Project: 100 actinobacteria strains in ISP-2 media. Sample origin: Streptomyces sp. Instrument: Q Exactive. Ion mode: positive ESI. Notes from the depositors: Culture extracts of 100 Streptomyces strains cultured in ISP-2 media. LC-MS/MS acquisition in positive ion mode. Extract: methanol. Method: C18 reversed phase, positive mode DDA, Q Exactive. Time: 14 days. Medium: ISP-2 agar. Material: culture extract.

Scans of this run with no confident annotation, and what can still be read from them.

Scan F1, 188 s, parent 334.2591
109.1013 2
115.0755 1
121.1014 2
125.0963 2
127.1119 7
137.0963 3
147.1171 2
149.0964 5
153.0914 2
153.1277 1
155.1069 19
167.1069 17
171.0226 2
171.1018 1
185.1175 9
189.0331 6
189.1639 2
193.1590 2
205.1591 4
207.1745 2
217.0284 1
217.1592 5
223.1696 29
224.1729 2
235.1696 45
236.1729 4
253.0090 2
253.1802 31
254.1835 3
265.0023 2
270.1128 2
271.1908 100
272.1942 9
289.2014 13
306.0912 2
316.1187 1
Neutral losses: C2H7N to 289.2014. Peaks explained: 271.1908 C15H27O4+, 253.1802 C15H25O3+, 235.1696 C15H23O2+, 223.1696 C14H23O2+, 167.1069 C10H15O2+, 155.1069 C9H15O2+. Ion C17H36NO5+, likely [M+NH4]+ of C17H32O5; structure open. Estimated probability 0.85.

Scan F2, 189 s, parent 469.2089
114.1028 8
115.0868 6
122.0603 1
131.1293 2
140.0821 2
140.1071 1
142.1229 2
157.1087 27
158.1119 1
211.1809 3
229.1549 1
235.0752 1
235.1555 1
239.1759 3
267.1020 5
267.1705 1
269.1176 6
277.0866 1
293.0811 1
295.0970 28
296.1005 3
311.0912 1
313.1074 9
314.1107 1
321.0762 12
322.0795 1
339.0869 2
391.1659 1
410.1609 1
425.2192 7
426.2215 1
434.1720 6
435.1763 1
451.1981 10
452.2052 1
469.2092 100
Neutral losses: H2O to 451.1981, H2O + NH3 to 434.1720, CO2 to 425.2192. Fragment formulas: 451.1981 C24H27N4O5+, 321.0762 C19H13O5+, 295.0970 C18H15O4+, 157.1087 C6H13N4O+. Ion C24H29N4O6+, likely [M+H]+ of C24H28N4O6; structure open. Estimated probability 0.85.

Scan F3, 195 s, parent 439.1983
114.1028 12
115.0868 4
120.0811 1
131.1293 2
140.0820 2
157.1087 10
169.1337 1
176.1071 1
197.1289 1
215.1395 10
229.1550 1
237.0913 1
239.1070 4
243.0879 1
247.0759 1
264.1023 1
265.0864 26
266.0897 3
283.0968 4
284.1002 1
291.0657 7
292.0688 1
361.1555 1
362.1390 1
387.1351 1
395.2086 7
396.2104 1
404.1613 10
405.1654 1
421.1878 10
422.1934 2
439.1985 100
Neutral losses: H2O to 421.1878, H2O + NH3 to 404.1613, CO2 to 395.2086. Peaks explained: 265.0864 C17H13O3+, 114.1028 C5H12N3+. Ion C23H27N4O5+, likely [M+H]+ of C23H26N4O5; structure open. Estimated probability 0.82.
Chance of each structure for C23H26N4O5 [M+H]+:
- NC(N)=NCCCCNC(=O)C=Cc1ccc2c(c1)C(C(=O)O)C(c1ccc(O)cc1)O2, p=9%
- NC(N)=NCCCCNC(=O)C1c2cc(C=CC(=O)O)ccc2OC1c1ccc(O)cc1, p=9%
- N=C(N)NCCCCNC(=O)C1C(=Cc2ccc(O)cc2)C(=O)OC1c1ccc(O)cc1 (in silico), p=3%
- something else, p=79%

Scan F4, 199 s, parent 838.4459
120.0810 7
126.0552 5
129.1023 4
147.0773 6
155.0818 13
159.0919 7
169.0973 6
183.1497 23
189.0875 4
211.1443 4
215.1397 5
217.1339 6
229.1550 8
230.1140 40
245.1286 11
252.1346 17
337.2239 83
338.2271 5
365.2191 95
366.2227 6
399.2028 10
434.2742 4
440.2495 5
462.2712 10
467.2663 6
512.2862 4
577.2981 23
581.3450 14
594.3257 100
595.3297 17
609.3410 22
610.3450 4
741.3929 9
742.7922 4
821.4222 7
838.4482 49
Fragments: 741.3929 C36H53N8O9+, 252.1346 C12H18N3O3+, 245.1286 C14H17N2O2+, 229.1550 C11H21N2O3+, 183.1497 C10H19N2O+, 155.0818 C7H11N2O2+. Tentatively CCC(C)C(NC(=O)C1CCCN1C(=O)CNC(=O)C1CCCN1C(=O)C(Cc1ccccc1)NC(=O)C1CCCN1)C(=O)N1CCCC1C(=O)NC(CC(N)=O)C(=O)O or a related isomer (C41H59N9O10, [M+H]+). Class: Peptidomimetics. Estimated probability 0.50.
Chance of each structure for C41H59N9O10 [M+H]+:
- CCC(C)C(NC(=O)C1CCCN1C(=O)CNC(=O)C1CCCN1C(=O)C(Cc1ccccc1)NC(=O)C1CCCN1)C(=O)N1CCCC1C(=O)NC(CC(N)=O)C(=O)O, p=50%
- CC(C)CC(NC(=O)C1CCCN1C(=O)CNC(=O)C1CCCN1C(=O)C(Cc1ccccc1)NC(=O)C1CCCN1)C(=O)N1CCCC1C(=O)NC(CC(N)=O)C(=O)O (in silico), p=5%
- something else, p=45%

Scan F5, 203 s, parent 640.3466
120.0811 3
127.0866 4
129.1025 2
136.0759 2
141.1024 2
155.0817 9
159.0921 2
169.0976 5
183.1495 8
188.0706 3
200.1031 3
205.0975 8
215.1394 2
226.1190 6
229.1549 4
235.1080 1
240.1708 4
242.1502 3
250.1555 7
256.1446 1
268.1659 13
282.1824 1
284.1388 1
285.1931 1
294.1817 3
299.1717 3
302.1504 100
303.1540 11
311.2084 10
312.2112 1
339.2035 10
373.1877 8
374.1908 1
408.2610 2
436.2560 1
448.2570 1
Main product ions: 302.1504 C16H20N3O3+, 268.1659 C13H22N3O3+. Ion formula probably C32H46N7O7+. Estimated probability 0.62.
Chance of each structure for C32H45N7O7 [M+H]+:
- CC(C)CC(NC(=O)CNC(=O)C1CCCN1)C(=O)NC(C)C(=O)N1CCCC1C(=O)NC(Cc1c[nH]c2ccccc12)C(=O)O (in silico), p=17%
- something else, p=83%

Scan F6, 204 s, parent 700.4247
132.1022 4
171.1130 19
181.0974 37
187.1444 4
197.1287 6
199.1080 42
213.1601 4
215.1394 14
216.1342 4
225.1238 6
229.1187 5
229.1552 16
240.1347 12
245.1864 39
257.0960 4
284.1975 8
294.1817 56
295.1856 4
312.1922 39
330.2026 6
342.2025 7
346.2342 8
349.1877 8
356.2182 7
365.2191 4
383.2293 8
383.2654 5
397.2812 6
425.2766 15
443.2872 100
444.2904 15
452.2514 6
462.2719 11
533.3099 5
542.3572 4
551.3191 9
Ion C32H58N7O10+, likely [M+H]+ of C32H57N7O10; structure open. A better scan would help confirm this. Estimated probability 0.73.

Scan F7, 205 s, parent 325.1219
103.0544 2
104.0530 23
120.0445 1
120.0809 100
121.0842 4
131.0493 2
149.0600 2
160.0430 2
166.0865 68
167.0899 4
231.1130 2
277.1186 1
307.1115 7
Peaks explained: 307.1115 C15H19N2O3S+, 166.0865 C9H12NO2+, 120.0809 C8H10N+, 104.0530 C4H10NS+. [M+H]+ of C15H20N2O4S; probably N-formylmethionylphenylalanine, CSCCC(NC=O)C(=O)NC(Cc1ccccc1)C(=O)O or a near isomer. Class: Carboxylic acids and derivatives. Estimated probability 0.75.
Chance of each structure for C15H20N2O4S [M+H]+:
- N-formylmethionylphenylalanine, CSCCC(NC=O)C(=O)NC(Cc1ccccc1)C(=O)O, p=75%
- something else, p=25%

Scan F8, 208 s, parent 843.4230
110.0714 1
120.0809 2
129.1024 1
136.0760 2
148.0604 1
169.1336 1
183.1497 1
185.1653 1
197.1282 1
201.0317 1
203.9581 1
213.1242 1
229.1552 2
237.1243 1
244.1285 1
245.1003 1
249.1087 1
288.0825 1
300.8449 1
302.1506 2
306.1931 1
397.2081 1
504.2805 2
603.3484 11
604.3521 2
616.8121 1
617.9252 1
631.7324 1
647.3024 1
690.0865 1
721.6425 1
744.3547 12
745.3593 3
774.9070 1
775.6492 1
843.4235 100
Ion C38H60N8NaO12+, likely [M+Na]+ of C38H60N8O12; structure open. This ion alone may not settle the call. Estimated probability 0.87.

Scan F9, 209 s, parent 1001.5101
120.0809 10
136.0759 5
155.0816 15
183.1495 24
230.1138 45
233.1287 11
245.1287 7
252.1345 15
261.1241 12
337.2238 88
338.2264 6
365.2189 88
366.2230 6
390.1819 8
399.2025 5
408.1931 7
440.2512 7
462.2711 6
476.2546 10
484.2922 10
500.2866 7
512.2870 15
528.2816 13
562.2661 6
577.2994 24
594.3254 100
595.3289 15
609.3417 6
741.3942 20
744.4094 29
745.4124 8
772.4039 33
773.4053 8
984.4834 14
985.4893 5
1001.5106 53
Neutral losses: NH3 to 984.4834. Fragment formulas: 252.1345 C12H18N3O3+, 183.1495 C10H19N2O+. Tentatively CCC(C)C(NC(=O)C1CCCN1C(=O)CNC(=O)C1CCCN1C(=O)C(Cc1ccccc1)NC(=O)C1CCCN1C(=O)C(N)Cc1ccc(O)cc1)C(=O)N1CCCC1C(=O)NC(CC(N)=O)C(=O)O or a related isomer (C50H68N10O12, [M+H]+). Class: Carboxylic acids and derivatives. Estimated probability 0.51.
Chance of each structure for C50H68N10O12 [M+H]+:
- CCC(C)C(NC(=O)C1CCCN1C(=O)CNC(=O)C1CCCN1C(=O)C(Cc1ccccc1)NC(=O)C1CCCN1C(=O)C(N)Cc1ccc(O)cc1)C(=O)N1CCCC1C(=O)NC(CC(N)=O)C(=O)O, p=38%
- something else, p=62%

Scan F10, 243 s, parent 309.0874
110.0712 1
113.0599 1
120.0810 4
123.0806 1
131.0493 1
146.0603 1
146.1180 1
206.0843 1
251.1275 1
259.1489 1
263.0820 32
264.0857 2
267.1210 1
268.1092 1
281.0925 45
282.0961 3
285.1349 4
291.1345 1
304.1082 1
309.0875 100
Neutral losses: CO to 281.0925, CH2O2 to 263.0820. Fragments: 281.0925 C16H13N2O3+, 263.0820 C16H11N2O2+. Likely Flazin, O=C(O)c1cc2c([nH]c3ccccc32)c(-c2ccc(CO)o2)n1 (C17H12N2O4, [M+H]+). Estimated probability 0.75.
Chance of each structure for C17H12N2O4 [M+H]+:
- Flazin, O=C(O)c1cc2c([nH]c3ccccc32)c(-c2ccc(CO)o2)n1, p=75%
- something else, p=25%

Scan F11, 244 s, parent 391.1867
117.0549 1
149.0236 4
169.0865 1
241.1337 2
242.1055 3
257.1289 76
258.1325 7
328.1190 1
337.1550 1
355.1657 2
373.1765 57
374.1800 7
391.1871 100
Neutral losses: H2O to 373.1765. Fragments: 373.1765 C20H25N2O5+, 257.1289 C15H17N2O2+. Ion C20H27N2O6+, likely [M+H]+ of C20H26N2O6; structure open. Estimated probability 0.75.

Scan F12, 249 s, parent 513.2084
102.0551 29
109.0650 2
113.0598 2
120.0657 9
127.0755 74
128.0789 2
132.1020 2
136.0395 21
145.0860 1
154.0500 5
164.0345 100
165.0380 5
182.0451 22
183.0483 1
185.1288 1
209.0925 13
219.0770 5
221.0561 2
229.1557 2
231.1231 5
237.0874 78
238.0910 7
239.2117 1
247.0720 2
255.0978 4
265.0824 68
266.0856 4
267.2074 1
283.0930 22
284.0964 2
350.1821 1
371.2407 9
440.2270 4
Low-mass fragments fit 154.0500 C7H8NO3+, 127.0755 C7H11O2+, 120.0657 C4H10NO3+, 102.0551 C4H8NO2+. Candidate ion formulas, none certain: C23H33N2O11+ 0.30. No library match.

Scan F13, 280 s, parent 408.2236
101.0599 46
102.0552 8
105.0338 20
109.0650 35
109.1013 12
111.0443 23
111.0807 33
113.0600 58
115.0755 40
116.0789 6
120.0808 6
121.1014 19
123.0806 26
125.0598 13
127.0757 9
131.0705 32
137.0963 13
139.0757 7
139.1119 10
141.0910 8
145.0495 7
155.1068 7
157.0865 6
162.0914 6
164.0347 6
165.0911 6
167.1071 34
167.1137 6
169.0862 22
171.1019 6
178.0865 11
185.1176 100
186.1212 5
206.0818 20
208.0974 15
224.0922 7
Fragment formulas: 185.1176 C10H17O3+, 113.0600 C6H9O2+. Ion C18H34NO9+, likely [M+NH4]+ of C18H30O9; structure open. Estimated probability 0.72.

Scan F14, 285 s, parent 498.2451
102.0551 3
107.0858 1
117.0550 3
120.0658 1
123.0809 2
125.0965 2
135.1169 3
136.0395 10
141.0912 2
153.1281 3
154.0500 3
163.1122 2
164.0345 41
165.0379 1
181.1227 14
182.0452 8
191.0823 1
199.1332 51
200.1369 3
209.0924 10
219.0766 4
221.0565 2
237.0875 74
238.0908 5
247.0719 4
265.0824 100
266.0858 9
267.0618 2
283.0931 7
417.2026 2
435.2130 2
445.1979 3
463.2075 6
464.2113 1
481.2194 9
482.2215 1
Peaks explained: 265.0824 C12H13N2O5+, 237.0875 C11H13N2O4+, 199.1332 C11H19O3+, 181.1227 C11H17O2+, 164.0345 C8H6NO3+, 136.0395 C7H6NO2+. Ion formula probably C23H36N3O9+. Class: Benzene and substituted derivatives. Estimated probability 0.63.

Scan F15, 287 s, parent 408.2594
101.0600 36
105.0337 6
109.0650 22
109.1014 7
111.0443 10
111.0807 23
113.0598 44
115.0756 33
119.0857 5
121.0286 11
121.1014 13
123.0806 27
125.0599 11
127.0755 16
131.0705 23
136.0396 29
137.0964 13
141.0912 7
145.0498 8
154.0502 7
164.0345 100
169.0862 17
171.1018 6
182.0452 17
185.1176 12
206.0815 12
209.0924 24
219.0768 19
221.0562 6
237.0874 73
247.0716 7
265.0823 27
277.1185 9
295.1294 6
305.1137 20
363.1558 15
Ion formula probably C19H38NO8+. A better scan would help confirm this. Estimated probability 0.76.

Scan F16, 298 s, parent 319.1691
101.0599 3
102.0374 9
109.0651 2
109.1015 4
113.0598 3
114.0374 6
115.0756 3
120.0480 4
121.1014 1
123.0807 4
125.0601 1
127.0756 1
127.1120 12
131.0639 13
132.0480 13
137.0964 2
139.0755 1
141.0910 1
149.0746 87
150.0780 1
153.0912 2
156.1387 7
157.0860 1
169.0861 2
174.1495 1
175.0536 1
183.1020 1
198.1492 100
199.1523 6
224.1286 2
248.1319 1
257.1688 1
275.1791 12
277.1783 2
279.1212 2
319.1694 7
Neutral losses: CO2 to 275.1791. Low-mass fragments fit 156.1387 C9H18NO+, 127.1120 C8H15O+. Candidate ion formulas, none certain: C14H27N2O4S+ 0.28. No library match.
